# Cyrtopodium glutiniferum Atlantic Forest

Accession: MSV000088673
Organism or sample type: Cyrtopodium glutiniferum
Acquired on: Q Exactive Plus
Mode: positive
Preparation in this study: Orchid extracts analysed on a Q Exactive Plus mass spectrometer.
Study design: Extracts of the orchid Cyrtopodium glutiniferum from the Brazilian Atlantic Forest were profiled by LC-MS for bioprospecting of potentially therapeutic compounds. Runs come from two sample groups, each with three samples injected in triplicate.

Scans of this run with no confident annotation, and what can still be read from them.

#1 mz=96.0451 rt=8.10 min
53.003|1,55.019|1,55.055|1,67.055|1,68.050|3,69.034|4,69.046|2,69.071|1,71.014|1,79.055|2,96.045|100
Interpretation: Tentative composition C5H6NO+.
Peak assignments: 53.003 = C3HO+ | 55.019 = C3H3O+ | 68.050 = C4H6N+ | 69.034 = C4H5O+ | 96.045 = precursor

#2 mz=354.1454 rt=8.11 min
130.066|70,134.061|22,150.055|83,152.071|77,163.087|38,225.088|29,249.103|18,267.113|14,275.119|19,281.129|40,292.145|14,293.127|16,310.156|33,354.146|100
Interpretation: C19H20N3O4+; most likely C19H19N3O4 as [M+H]+. No structure assigned.
Peak assignments: 130.066 = C9H8N+ | 134.061 = C8H8NO+ | 150.055 = C8H8NO2+ | 152.071 = C8H10NO2+ | 163.087 = C9H11N2O+ | 225.088 = C10H13N2O4+ | 249.103 = C16H13N2O+ | 275.119 = C18H15N2O+ | 281.129 = C17H17N2O2+ | 292.145 = C18H18N3O+ | 310.156 = C18H20N3O2+ | 354.146 = precursor
Possible structures for C19H19N3O4 [M+H]+ (probability): Cc1ncc(CO)c(C2NC(C(=O)O)Cc3c2[nH]c2ccccc32)c1O: 46% | Cc1ncc(CO)c(C=NC(Cc2c[nH]c3ccccc23)C(=O)O)c1O: 9% | O=C(O)C1=CC(=CC=NC(Cc2c[nH]c3ccccc23)C(=O)O)CCN1: 3% | other: 42%

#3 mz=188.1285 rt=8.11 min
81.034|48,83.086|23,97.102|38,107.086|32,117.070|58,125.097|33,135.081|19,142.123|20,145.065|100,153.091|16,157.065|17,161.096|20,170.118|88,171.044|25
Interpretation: Composition C9H18NO3+; not identified further.
Peak assignments: 81.034 = C5H5O+ | 83.086 = C6H11+ | 97.102 = C7H13+ | 107.086 = C8H11+ | 117.070 = C9H9+ | 125.097 = C8H13O+ | 135.081 = C9H11O+ | 142.123 = C8H16NO+ | 153.091 = C9H13O2+ | 170.118 = C9H16NO2+

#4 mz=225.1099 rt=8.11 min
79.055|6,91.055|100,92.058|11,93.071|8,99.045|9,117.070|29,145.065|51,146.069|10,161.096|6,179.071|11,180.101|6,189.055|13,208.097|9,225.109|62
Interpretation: Fragments with one fitting formula: 99.045 C5H7O2+. No formula scored well. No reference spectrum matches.

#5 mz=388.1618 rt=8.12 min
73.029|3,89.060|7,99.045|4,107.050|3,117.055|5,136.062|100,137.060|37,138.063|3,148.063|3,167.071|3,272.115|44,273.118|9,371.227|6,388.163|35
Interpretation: Fragments with one fitting formula: 136.062 C5H6N5+, 89.060 C4H9O2+. Commonly read as 136.062 (protonated adenine), though other structures fit. No formula scored well. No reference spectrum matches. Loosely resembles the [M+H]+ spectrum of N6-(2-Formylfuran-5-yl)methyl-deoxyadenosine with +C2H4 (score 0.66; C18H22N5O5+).

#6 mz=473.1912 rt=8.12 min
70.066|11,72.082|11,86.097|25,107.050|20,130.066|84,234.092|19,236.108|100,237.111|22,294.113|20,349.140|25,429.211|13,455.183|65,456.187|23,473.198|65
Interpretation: Mass differences fit H2O to 455.183. Fragments with one fitting formula: 130.066 C9H8N+, 107.050 C7H7O+, 86.097 C5H12N+, 72.082 C4H10N+, 70.066 C4H8N+. Commonly read as 130.066 (indole methylene), 86.097 (leucine or isoleucine immonium), though other structures fit. No formula scored well. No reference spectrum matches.

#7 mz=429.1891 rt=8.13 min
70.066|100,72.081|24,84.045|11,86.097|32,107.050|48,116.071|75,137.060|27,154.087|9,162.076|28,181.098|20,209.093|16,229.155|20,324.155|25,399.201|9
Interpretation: Fragments with one fitting formula: 116.071 C5H10NO2+, 107.050 C7H7O+, 86.097 C5H12N+, 84.045 C4H6NO+, 72.081 C4H10N+, 70.066 C4H8N+. Commonly read as 86.097 (leucine or isoleucine immonium), 70.066 (proline immonium), though other structures fit. No formula scored well. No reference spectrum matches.

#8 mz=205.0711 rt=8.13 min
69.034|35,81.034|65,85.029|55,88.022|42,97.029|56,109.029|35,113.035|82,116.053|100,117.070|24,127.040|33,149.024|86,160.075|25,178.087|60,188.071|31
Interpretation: Composition C8H13O6+; not identified further.

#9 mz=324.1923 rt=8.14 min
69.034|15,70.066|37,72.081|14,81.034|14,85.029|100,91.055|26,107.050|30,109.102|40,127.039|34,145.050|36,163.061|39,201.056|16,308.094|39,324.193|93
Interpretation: Fragments with one fitting formula: 127.039 C6H7O3+, 109.102 C8H13+, 107.050 C7H7O+, 91.055 C7H7+, 85.029 C4H5O2+, 81.034 C5H5O+, 72.081 C4H10N+, 70.066 C4H8N+, 69.034 C4H5O+. Commonly read as 91.055 (benzyl or tropylium), 70.066 (proline immonium), though other structures fit. No formula scored well. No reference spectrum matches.

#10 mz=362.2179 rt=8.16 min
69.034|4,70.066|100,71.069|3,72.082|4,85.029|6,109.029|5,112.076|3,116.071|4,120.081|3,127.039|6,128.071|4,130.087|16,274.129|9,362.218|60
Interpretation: Formula candidates: C17H32NO7+, score 0.85. Assuming C17H32NO7+: peaks explained: 274.129 C12H20NO6+, 127.039 C6H7O3+, 109.029 C6H5O2+, 85.029 C4H5O2+, 69.034 C4H5O+. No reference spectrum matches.

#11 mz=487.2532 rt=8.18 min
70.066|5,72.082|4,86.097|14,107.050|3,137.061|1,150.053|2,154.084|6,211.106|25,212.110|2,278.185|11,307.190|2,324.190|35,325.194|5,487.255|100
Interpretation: C23H36N4NaO6+; most likely C23H36N4O6 as [M+Na]+. No structure assigned.
Peak assignments: 70.066 = C4H8N+ | 72.082 = C4H10N+ | 86.097 = C5H12N+ | 107.050 = C7H7O+ | 150.053 = C6H9NNaO2+ | 154.084 = C6H13NNaO2+ | 211.106 = C8H16N2NaO3+ | 278.185 = C13H25N3NaO2+ | 324.190 = C14H27N3NaO4+ | 487.255 = precursor

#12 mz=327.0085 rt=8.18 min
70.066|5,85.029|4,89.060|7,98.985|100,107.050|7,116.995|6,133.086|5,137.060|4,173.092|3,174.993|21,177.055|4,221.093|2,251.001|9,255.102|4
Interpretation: Composition C9H19Cl3O4P+; not identified further.

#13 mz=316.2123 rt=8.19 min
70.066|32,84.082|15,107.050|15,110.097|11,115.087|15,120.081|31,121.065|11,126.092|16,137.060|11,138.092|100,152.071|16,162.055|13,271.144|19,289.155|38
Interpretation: Tentative composition C16H30NO5+. This ion alone may not settle the call.
Peak assignments: 70.066 = C4H8N+ | 84.082 = C5H10N+ | 107.050 = C7H7O+ | 110.097 = C7H12N+ | 120.081 = C8H10N+ | 121.065 = C8H9O+ | 126.092 = C7H12NO+ | 137.060 = C8H9O2+ | 138.092 = C8H12NO+ | 152.071 = C8H10NO2+ | 162.055 = C9H8NO2+

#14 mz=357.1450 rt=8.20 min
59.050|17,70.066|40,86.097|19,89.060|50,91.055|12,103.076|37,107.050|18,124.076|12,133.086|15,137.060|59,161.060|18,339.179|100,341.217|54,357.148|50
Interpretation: Tentative composition C19H21N2O5+.
Peak assignments: 59.050 = C3H7O+ | 70.066 = C4H8N+ | 86.097 = C5H12N+ | 91.055 = C7H7+ | 103.076 = C5H11O2+ | 107.050 = C7H7O+ | 124.076 = C7H10NO+ | 137.060 = C8H9O2+ | 161.060 = C10H9O2+ | 357.148 = precursor

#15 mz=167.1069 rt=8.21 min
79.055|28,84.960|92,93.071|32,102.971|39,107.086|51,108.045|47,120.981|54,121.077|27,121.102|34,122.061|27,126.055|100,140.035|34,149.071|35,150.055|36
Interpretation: C10H15O2+; most likely C10H14O2 as [M+H]+. No structure assigned. Some main peaks are unassigned, so the spectrum may be mixed.

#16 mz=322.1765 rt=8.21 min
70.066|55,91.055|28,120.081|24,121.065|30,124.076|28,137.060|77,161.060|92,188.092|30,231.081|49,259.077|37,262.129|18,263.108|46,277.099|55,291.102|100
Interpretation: Fragments with one fitting formula: 124.076 C7H10NO+, 121.065 C8H9O+, 120.081 C8H10N+, 91.055 C7H7+. Commonly read as 120.081 (phenylalanine immonium), 91.055 (benzyl or tropylium), though other structures fit. No formula scored well. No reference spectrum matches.

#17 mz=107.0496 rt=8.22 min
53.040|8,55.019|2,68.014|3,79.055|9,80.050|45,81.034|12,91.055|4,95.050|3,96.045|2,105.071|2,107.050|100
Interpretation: Composition C7H7O+; not identified further. Possibly formed in the source.

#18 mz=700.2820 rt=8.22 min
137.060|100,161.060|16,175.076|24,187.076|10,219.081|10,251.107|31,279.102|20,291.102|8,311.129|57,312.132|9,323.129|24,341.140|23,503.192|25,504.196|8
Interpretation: Tentatively COc1cc(C2Oc3c(OC)cc(C=CCOC4OC(CO)C(O)C(O)C4O)cc3C2CO)ccc1OC1OC(CO)C(O)C(O)C1O or a related isomer (C32H42O16, [M+NH4]+). Class: 2-arylbenzofuran flavonoids.
Peak assignments: 137.060 = C8H9O2+ | 161.060 = C10H9O2+ | 175.076 = C11H11O2+ | 187.076 = C12H11O2+ | 219.081 = C16H11O+ | 251.107 = C17H15O2+ | 279.102 = C18H15O3+ | 291.102 = C19H15O3+ | 311.129 = C19H19O4+ | 323.129 = C20H19O4+ | 341.140 = C20H21O5+

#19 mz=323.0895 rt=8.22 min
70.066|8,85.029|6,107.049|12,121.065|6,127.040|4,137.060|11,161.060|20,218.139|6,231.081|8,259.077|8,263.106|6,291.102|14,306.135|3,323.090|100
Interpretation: Fragments with one fitting formula: 127.040 C6H7O3+, 121.065 C8H9O+, 107.049 C7H7O+, 85.029 C4H5O2+, 70.066 C4H8N+. Commonly read as 70.066 (proline immonium), though other structures fit. No formula scored well. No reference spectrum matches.

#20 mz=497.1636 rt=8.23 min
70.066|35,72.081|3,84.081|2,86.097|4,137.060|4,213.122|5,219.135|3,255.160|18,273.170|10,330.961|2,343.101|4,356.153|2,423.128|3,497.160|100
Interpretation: Fragments with one fitting formula: 86.097 C5H12N+, 84.081 C5H10N+, 72.081 C4H10N+, 70.066 C4H8N+. Commonly read as 70.066 (proline immonium), though other structures fit. No formula scored well. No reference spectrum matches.

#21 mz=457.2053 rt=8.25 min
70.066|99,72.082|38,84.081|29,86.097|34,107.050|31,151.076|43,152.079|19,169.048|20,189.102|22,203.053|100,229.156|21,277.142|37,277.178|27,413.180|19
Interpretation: Mass differences fit C6H12O6 to 277.142. Fragments with one fitting formula: 107.050 C7H7O+, 86.097 C5H12N+, 84.081 C5H10N+, 72.082 C4H10N+, 70.066 C4H8N+. Commonly read as 86.097 (leucine or isoleucine immonium), 84.081 (lysine or pipecolate immonium), 70.066 (proline immonium), though other structures fit. No formula scored well. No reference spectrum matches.

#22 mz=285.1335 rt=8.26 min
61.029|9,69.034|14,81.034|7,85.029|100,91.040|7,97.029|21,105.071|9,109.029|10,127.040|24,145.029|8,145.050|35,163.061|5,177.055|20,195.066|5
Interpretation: Likely Phenylethyl 2-Glucoside, OCC1OC(OCCc2ccccc2)C(O)C(O)C1O or a close isomer (C14H20O6, [M+H]+). Class: Organooxygen compounds.
Peak assignments: 61.029 = C2H5O2+ | 69.034 = C4H5O+ | 81.034 = C5H5O+ | 85.029 = C4H5O2+ | 91.040 = C3H7O3+ | 97.029 = C5H5O2+ | 105.071 = C8H9+ | 109.029 = C6H5O2+ | 127.040 = C6H7O3+ | 145.029 = C9H5O2+ | 145.050 = C6H9O4+ | 163.061 = C6H11O5+ | 195.066 = C10H11O4+
Possible structures for C14H20O6 [M+H]+ (probability): Phenylethyl 2-Glucoside, OCC1OC(OCCc2ccccc2)C(O)C(O)C1O: 75% | 6-(hydroxymethyl)-4-(1-phenylethoxy)oxane-2,3,5-triol, CC(OC1C(O)C(O)OC(CO)C1O)c1ccccc1: 5% | other: 20%

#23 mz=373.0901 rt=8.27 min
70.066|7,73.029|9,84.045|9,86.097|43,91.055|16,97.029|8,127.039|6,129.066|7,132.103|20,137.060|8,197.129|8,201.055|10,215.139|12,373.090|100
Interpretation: Fragments with one fitting formula: 132.103 C6H14NO2+, 129.066 C5H9N2O2+, 127.039 C6H7O3+, 97.029 C5H5O2+, 91.055 C7H7+, 86.097 C5H12N+, 84.045 C4H6NO+, 73.029 C3H5O2+, 70.066 C4H8N+. Commonly read as 91.055 (benzyl or tropylium), 86.097 (leucine or isoleucine immonium), 84.045 (glutamate or glutamine fragment), though other structures fit. No formula scored well. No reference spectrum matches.

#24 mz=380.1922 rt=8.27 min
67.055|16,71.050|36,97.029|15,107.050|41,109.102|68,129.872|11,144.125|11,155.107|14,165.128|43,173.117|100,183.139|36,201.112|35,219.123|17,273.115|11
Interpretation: Fragments with one fitting formula: 165.128 C11H17O+, 144.125 C5H14N5+, 109.102 C8H13+, 107.050 C7H7O+, 97.029 C5H5O2+, 71.050 C4H7O+, 67.055 C5H7+. No formula scored well. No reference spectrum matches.

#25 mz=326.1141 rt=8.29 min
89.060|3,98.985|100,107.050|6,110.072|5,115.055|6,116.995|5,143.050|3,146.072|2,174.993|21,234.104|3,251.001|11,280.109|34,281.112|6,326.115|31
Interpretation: Mass differences fit CH2O2 to 280.109. Fragments with one fitting formula: 115.055 C9H7+, 110.072 C5H8N3+, 107.050 C7H7O+. No formula scored well. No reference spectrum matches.

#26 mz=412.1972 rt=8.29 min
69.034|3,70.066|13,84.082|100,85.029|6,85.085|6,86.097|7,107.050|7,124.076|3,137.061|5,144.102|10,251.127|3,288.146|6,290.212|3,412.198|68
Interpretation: C20H30NO8+; most likely C20H29NO8 as [M+H]+. No structure assigned.
Peak assignments: 70.066 = C4H8N+ | 84.082 = C5H10N+ | 85.029 = C4H5O2+ | 86.097 = C5H12N+ | 107.050 = C7H7O+ | 137.061 = C8H9O2+ | 144.102 = C7H14NO2+ | 288.146 = C13H22NO6+ | 412.198 = precursor

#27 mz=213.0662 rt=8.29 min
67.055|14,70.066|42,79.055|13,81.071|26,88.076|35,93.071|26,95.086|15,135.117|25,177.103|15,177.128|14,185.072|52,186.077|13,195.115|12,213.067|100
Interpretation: Tentative composition C12H9N2O2+. A better scan would help confirm this.

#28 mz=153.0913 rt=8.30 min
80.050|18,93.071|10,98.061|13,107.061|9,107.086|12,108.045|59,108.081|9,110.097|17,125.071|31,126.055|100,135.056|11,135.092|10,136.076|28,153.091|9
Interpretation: C9H13O2+; most likely C9H12O2 as [M+H]+. No structure assigned. Some main peaks are unassigned, so the spectrum may be mixed.

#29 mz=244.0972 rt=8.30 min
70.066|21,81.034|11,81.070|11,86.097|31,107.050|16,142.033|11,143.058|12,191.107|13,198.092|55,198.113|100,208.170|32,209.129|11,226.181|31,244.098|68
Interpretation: Tentative composition C14H14NO3+.
